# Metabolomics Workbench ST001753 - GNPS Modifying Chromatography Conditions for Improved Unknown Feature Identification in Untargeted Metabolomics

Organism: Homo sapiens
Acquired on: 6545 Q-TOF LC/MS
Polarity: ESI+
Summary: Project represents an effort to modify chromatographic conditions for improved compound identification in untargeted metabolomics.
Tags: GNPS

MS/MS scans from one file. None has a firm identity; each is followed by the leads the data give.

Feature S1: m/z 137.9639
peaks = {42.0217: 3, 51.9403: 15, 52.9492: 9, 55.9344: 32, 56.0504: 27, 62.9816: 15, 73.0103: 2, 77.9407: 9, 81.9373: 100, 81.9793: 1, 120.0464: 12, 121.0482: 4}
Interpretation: Likely inorganic or metal-containing ion.

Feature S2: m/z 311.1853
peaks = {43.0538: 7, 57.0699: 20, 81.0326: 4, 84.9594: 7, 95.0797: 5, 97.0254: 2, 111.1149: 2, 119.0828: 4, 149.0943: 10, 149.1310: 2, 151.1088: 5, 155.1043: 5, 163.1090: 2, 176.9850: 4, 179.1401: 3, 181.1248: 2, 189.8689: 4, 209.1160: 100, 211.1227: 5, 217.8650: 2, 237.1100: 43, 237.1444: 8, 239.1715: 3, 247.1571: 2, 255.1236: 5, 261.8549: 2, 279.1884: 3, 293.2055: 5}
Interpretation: Tentative composition C17H27O5+.
Peaks: m/z 43.0538 C3H7+; m/z 57.0699 C4H9+; m/z 209.1160 C12H17O3+ (C5H10O2 lost); m/z 237.1100 C13H17O4+ (C4H10O lost); m/z 255.1236 C13H19O5+ (C4H8 lost)

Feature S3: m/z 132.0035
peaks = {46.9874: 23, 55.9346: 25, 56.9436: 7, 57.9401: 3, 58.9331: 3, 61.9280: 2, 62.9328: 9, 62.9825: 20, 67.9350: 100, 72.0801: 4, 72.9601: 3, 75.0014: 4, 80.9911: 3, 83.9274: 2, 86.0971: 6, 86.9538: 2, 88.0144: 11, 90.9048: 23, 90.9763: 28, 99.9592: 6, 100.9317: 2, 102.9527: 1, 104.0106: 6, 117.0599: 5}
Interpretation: Likely inorganic or metal-containing ion.

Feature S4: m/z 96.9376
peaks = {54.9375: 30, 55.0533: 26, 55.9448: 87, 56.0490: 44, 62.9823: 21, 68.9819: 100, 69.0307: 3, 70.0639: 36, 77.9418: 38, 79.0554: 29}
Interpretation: Unassigned.

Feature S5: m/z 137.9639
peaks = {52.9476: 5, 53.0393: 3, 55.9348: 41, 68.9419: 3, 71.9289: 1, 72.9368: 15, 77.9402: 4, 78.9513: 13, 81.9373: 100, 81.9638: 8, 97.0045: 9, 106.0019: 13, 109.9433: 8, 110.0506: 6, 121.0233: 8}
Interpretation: Likely inorganic or metal-containing ion.

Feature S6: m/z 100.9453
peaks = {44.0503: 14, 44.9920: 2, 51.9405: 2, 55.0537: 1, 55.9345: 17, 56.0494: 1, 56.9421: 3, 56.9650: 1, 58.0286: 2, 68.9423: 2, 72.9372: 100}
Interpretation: Likely inorganic or metal-containing ion.

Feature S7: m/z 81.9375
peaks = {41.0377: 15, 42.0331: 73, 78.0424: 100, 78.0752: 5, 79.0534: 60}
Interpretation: Unknown.

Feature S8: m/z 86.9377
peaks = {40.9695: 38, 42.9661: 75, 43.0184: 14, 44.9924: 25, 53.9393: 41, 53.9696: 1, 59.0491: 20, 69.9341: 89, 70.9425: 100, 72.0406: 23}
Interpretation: Unassigned.

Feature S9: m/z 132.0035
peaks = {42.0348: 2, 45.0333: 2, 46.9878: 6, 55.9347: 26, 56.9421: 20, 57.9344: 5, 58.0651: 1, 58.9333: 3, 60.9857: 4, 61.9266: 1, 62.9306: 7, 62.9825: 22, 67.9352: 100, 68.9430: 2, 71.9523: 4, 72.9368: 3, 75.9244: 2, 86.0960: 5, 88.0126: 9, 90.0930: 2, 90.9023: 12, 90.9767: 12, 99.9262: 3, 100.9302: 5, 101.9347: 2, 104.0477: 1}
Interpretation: Likely inorganic or metal-containing ion.

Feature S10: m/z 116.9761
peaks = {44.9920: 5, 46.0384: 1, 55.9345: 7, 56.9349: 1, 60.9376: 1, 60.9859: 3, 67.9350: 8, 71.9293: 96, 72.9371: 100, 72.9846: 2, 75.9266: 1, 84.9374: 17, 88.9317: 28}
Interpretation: Likely inorganic or metal-containing ion.

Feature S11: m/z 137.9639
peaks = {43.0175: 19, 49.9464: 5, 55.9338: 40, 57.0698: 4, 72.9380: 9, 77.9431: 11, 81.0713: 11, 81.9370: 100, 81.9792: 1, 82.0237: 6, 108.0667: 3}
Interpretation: Likely inorganic or metal-containing ion.

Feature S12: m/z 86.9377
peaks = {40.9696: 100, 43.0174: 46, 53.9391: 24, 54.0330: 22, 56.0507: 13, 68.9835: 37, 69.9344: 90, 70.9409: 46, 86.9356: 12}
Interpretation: No confident match or formula.

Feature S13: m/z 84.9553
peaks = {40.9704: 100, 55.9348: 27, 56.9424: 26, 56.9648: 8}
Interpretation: Likely inorganic or metal-containing ion.

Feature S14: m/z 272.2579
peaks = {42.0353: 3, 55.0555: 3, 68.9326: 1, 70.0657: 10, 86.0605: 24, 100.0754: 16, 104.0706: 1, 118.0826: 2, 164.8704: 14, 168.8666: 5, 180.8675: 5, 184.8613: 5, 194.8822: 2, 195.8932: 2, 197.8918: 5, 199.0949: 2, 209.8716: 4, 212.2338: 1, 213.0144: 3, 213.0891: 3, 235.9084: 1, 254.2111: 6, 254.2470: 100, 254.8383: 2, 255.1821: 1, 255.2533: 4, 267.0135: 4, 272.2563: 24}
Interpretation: Precursor loses H2O to 254.2470. Tentative formulas, best first: C16H34NO2+ (40% of fragment height). The first would be C16H33NO2 as [M+H]+. If C16H34NO2+: fragments: 254.2470 C16H32NO+, 100.0754 C5H10NO+, 86.0605 C4H8NO+, 70.0657 C4H8N+.

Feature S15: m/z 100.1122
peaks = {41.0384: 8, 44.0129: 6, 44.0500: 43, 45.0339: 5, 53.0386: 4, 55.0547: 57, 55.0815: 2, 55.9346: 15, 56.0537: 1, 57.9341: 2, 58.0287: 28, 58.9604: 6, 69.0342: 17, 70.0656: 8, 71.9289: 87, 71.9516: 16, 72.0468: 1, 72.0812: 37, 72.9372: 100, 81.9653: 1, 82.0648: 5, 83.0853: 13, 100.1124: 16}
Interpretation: Ion C6H14N+, likely [M+H]+ of C6H13N; structure open. Some main peaks are unassigned, so the spectrum may be mixed.

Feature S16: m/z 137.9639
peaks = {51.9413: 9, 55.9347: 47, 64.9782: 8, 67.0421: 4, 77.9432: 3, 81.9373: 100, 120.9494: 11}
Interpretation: Likely inorganic or metal-containing ion.

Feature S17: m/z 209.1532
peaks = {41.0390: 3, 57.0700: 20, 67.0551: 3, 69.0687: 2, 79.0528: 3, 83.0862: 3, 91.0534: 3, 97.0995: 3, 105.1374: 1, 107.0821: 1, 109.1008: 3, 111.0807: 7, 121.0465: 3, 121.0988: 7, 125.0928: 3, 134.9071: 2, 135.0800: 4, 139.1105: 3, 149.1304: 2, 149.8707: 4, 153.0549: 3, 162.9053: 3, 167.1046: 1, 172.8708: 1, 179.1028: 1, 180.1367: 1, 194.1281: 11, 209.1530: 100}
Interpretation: Ion C13H21O2+, likely [M+H]+ of C13H20O2; structure open.
Peaks: m/z 41.0390 C3H5+ (C10H16O2 lost); m/z 57.0700 C4H9+ (C9H12O2 lost); m/z 67.0551 C5H7+ (C8H14O2 lost); m/z 83.0862 C6H11+ (C7H10O2 lost); m/z 91.0534 C7H7+ (C6H14O2 lost); m/z 109.1008 C8H13+ (C5H8O2 lost); m/z 111.0807 C7H11O+ (C6H10O lost); m/z 135.0800 C9H11O+ (C4H10O lost); m/z 139.1105 C9H15O+ (C4H6O lost); m/z 209.1530 precursor

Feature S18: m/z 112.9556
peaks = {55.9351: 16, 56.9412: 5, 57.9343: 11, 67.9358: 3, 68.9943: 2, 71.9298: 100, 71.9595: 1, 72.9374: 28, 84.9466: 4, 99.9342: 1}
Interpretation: Likely inorganic or metal-containing ion.

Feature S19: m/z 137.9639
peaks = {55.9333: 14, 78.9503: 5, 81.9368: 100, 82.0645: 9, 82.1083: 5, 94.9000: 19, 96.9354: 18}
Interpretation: Likely inorganic or metal-containing ion.
